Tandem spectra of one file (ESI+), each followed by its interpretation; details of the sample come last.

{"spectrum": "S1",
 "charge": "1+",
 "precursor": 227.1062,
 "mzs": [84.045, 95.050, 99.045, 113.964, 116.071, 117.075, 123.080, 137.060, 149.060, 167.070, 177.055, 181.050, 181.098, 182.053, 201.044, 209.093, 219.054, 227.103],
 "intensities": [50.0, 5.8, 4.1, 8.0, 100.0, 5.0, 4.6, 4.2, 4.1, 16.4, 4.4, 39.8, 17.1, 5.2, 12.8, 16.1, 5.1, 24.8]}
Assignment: Ion formula probably C15H15O2+. The call may need more than this one scan. Much of the strong signal is not assigned to this ion. Eluted at 40 s.

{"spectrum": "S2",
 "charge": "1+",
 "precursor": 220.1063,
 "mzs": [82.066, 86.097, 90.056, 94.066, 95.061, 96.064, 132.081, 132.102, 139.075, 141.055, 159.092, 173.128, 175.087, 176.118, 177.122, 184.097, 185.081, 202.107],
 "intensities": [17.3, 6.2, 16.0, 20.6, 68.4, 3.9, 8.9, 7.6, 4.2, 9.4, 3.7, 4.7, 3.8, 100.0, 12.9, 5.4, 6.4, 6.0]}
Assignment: Likely formula C11H13N3O2 ([M+H]+, ion C11H14N3O2+). Eluted at 37 s.
Peaks: 176.118 = C10H14N3+ (loss of CO2) | 139.075 = C8H11O2+ (loss of C3H3N3) | 132.081 = C9H10N+ (loss of C2H4N2O2) | 95.061 = C5H7N2+ | 94.066 = C6H8N+ | 90.056 = C3H8NO2+ | 82.066 = C5H8N+

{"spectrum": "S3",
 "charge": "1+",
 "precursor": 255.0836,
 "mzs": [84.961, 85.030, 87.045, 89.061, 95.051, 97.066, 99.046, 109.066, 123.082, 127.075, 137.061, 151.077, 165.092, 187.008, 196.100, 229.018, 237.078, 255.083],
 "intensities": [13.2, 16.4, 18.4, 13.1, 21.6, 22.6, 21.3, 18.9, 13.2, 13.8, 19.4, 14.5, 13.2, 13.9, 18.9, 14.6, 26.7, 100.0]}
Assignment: The ion is C10H16NaO6+. This ion alone may not settle the call. Eluted at 36 s.

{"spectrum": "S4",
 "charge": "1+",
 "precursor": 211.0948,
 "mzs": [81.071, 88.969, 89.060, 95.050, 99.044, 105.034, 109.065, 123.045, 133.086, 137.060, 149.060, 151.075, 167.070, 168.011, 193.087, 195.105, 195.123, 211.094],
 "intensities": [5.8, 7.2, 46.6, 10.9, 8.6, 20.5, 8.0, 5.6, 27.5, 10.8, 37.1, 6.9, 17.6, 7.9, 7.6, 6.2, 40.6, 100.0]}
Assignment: Ion formula probably C9H16NaO4+. This scan alone may not settle the call. Eluted at 37 s.
Peaks: 211.094 = precursor | 151.075 = C9H11O2+ (loss of H5NaO2) | 137.060 = C8H9O2+ (loss of CH7NaO2) | 133.086 = C6H13O3+ (loss of C3H3NaO) | 123.045 = C7H7O2+ (loss of C2H9NaO2) | 109.065 = C7H9O+ | 105.034 = C7H5O+ | 99.044 = C5H7O2+ | 95.050 = C6H7O+ | 89.060 = C4H9O2+

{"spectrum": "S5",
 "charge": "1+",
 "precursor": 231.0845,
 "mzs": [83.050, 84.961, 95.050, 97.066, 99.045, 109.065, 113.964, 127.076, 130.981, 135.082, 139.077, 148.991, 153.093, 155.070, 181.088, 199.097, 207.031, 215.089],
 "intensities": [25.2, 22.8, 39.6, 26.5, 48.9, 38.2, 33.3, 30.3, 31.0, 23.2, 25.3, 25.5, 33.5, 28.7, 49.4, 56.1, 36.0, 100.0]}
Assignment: Ion formula probably C8H16NaO6+. This ion alone may not settle the call. Eluted at 37 s.

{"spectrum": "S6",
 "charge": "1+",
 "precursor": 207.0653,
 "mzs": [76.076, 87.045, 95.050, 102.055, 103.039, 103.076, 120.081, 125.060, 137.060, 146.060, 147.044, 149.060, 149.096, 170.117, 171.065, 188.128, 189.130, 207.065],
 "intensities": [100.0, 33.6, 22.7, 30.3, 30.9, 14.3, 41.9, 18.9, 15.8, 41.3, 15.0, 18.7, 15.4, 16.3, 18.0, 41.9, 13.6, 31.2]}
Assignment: Losses from the precursor: C2H4O2 to 147.044. By mass alone: 125.060 C7H9O2+, 102.055 C4H8NO2+, 95.050 C6H7O+, 87.045 C4H7O2+, 76.076 C3H10NO+. Eluted at 37 s.

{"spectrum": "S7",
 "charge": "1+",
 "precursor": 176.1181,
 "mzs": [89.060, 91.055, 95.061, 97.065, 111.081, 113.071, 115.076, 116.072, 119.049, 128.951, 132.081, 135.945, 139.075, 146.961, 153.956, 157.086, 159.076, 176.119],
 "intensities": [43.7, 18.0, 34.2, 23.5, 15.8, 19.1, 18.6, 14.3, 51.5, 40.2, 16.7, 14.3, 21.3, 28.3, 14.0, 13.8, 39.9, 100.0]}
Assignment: Ion formula probably C10H14N3+. This scan alone may not settle the call. Much of the strong signal is not assigned to this ion. Eluted at 38 s.

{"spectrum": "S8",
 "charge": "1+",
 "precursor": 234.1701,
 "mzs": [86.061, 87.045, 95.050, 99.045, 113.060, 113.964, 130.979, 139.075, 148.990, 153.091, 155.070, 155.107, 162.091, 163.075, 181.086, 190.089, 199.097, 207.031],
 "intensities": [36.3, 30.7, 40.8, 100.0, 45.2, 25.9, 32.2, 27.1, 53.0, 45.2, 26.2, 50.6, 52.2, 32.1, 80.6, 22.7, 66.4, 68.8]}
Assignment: Ion formula probably C11H24NO4+. Much of the strong signal is not assigned to this ion. Eluted at 39 s.

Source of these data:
Listed for the study as a whole: Homo sapiens, environmental samples
Instrument: Orbitrap (Q-Exactive)
Preparation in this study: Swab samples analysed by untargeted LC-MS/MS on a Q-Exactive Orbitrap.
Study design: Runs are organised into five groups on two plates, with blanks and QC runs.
Material: swab
